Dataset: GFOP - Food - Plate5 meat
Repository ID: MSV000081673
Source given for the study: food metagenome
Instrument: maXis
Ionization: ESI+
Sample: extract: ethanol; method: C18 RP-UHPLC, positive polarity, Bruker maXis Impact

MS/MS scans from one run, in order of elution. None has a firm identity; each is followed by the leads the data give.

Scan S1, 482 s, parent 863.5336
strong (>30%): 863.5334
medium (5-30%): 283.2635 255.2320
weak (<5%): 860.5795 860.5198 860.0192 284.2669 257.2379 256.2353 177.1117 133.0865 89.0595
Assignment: Fragments with one fitting formula: 89.0595 C4H9O2+.

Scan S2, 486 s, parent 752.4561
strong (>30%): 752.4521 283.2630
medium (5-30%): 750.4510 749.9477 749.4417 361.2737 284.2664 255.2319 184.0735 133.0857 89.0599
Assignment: Formula candidates: C38H67NNaO12+ (64% of fragment height). Fragments with one fitting formula: 89.0599 C4H9O2+.

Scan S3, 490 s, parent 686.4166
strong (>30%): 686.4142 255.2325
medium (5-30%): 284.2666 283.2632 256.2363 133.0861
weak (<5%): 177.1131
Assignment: Formula candidates: C41H56N3O6+ (67% of fragment height).

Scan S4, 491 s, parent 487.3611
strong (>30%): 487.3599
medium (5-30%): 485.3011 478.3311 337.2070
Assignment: Ion formula C25H52NaO7+; adduct and structure open. This ion alone may not settle the call.

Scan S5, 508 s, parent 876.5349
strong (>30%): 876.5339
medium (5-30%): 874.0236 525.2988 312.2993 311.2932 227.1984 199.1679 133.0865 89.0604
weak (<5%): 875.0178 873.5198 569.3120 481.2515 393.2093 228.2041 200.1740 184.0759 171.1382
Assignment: Fragments with one fitting formula: 171.1382 C10H19O2+, 89.0604 C4H9O2+. Often a marker: 89.0604 (polyethylene glycol unit); isomers are possible.

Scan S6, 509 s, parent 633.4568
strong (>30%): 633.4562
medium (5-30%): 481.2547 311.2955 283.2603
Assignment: Ion formula probably C34H65O10+. (p = 0.55).
Candidates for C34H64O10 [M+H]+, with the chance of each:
CCCCCCCCCCCCCCCCCC(=O)OCCOCCOCCOCCOCCOC(=O)CCCCC(=O)O 0.16
not listed 0.84
Annotated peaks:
633.4562 precursor
311.2955 C20H39O2+

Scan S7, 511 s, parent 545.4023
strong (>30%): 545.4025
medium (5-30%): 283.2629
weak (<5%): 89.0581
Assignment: Tentatively CCCCCCCCCCCCCCOCCOCCOCCOCCOCCOCCOCCO or a related isomer (C28H58O8, [M+Na]+). Class: Organooxygen compounds. This ion alone may not settle the call. (p = 0.54).
Annotated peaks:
545.4025 precursor
283.2629 C18H35O2+

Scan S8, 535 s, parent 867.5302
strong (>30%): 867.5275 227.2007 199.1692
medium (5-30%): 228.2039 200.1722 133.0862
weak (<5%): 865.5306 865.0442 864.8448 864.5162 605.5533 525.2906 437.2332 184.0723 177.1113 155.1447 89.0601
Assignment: Fragments with one fitting formula: 89.0601 C4H9O2+.

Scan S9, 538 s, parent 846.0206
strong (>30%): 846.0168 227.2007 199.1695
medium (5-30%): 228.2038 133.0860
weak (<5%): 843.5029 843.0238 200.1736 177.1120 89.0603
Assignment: Fragments with one fitting formula: 89.0603 C4H9O2+.

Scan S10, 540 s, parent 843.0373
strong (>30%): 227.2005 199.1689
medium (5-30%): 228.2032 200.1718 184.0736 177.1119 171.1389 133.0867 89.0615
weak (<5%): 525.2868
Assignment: Fragments with one fitting formula: 171.1389 C10H19O2+.

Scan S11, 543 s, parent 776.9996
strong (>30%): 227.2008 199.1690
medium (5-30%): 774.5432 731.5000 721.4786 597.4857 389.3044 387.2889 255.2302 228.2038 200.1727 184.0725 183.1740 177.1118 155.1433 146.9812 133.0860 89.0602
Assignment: Fragments with one fitting formula: 155.1433 C10H19O+, 89.0602 C4H9O2+.

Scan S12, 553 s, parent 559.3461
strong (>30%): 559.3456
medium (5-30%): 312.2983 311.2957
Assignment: Formula candidates: C29H51O10+ (57% of fragment height).

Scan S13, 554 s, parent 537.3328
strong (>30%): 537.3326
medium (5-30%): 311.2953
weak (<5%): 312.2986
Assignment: Formula candidates: C32H45N2O5+ (51% of fragment height).

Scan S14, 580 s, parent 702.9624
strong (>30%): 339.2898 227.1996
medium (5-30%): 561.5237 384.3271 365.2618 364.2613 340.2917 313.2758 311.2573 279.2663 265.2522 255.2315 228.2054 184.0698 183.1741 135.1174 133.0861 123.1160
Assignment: Fragments with one fitting formula: 135.1174 C10H15+.

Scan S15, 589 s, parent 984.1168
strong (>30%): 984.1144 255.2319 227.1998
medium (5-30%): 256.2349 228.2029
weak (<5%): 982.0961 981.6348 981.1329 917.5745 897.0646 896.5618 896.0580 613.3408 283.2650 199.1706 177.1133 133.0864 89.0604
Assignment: Fragments with one fitting formula: 89.0604 C4H9O2+.

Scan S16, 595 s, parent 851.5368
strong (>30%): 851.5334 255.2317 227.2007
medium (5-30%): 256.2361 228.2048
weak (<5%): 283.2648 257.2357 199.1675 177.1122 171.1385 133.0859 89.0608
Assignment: Fragments with one fitting formula: 171.1385 C10H19O2+.

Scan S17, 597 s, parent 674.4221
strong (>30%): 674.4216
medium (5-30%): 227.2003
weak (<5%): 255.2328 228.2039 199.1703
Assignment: Formula candidates: C36H61NNaO9+ (70% of fragment height).

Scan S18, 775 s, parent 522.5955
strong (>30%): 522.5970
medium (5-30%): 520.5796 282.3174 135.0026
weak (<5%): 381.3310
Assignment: Ion formula C36H76N+; adduct and structure open. A better scan would help confirm this.

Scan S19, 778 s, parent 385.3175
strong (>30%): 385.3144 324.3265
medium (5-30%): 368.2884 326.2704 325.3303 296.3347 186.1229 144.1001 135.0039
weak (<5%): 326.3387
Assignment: Tentatively Ethyl lauroyl arginate, CCCCCCCCCCCC(=O)NC(CCCN=C(N)N)C(=O)OCC or a related isomer (C20H40N4O3, [M+H]+). (p = 0.63).
Annotated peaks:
385.3144 precursor
326.2704 C19H36NO3+ loss of CH5N3
